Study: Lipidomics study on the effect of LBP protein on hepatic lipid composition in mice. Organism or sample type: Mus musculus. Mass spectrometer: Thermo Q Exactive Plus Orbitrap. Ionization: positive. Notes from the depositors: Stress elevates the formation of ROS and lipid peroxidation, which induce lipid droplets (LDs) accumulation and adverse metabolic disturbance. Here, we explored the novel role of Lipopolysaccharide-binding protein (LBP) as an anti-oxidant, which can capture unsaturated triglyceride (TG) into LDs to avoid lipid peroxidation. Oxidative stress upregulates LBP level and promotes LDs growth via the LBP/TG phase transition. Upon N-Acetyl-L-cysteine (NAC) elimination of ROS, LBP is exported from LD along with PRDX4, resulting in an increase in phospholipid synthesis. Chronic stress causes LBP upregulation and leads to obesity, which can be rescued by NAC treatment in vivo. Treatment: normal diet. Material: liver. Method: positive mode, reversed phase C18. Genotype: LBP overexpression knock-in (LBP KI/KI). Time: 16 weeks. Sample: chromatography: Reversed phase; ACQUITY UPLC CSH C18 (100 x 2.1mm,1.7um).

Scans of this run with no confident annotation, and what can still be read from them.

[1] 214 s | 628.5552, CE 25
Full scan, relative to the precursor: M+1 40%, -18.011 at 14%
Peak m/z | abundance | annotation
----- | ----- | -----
77.9517 | 21 | 
89.0606 | 28 | 
104.1078 | 23 | 
133.0870 | 31 | 
313.2755 | 94 | C19H37O3+
337.2756 | 31 | C21H37O3+
355.0728 | 17 | 
355.2864 | 100 | C21H39O4+
501.2960 | 24 | 
507.2101 | 18 | 
512.0093 | 18 | 
523.4700 | 30 | 
528.4321 | 20 | C30H58NO6+
575.5091 | 41 | C37H67O4+ (2 H2O + NH3 lost)
593.5134 | 65 | 
Which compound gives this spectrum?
Best ion formula, uncertain: C37H74NO6+. (p = 0.85)

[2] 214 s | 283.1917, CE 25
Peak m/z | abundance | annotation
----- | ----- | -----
81.0709 | 64 | C6H9+
83.0866 | 65 | C6H11+
89.0607 | 71 | 
95.0862 | 74 | C7H11+
97.1022 | 43 | C7H13+
109.1022 | 53 | C8H13+
111.0811 | 37 | C7H11O+
121.1024 | 44 | C9H13+
123.1179 | 36 | C9H15+
133.0868 | 44 | 
149.1333 | 37 | C11H17+
219.1767 | 36 | C15H23O+ (CH2O2 + H2O lost)
247.1707 | 75 | C16H23O2+ (2 H2O lost)
248.2467 | 82 | 
265.1816 | 100 | C16H25O3+ (H2O lost)
265.2176 | 70 | 
266.2573 | 99 | 
283.1907 | 38 | precursor
What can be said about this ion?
Best ion formula, uncertain: C16H27O4+. (p = 0.83) The spectrum may be mixed.

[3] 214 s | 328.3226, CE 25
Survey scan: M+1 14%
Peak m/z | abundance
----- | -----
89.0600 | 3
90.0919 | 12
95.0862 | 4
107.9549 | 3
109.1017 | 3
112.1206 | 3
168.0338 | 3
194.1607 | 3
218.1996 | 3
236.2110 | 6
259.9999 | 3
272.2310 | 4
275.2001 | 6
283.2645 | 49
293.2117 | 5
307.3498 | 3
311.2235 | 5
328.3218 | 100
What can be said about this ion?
Losses from the precursor: C2H7N to 283.2645. Formula candidates: C20H42NO2+ (40% of fragment height). If right, neutral C20H41NO2, [M+H]+. Under C20H42NO2+: fragments: 283.2645 C18H35O2+, 109.1017 C8H13+, 95.0862 C7H11+, 90.0919 C4H12NO+.
